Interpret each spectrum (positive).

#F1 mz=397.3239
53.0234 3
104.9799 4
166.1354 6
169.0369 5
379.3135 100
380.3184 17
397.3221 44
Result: Precursor loses H2O to 379.3135. Candidate ion formulas, none certain: C23H45N2OS+ (score 0.21, explains 64%). Retention 135 s.

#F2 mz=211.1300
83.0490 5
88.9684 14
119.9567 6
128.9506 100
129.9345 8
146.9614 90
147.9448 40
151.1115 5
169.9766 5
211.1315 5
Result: Reads as inorganic or metal-containing ion. Retention 132 s.

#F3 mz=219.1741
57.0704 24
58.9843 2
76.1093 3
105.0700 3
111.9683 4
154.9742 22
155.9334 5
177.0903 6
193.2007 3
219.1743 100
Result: Likely formula C15H22O ([M+H]+, ion C15H23O+). Retention 133 s.

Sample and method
MS platform: Q Exactive
Method: C18 positive mode Q Exactive
Run type: blank
Project: ONR Primary - Human-Plasma
Tags: GNPS, metabolomics, sleep, humans
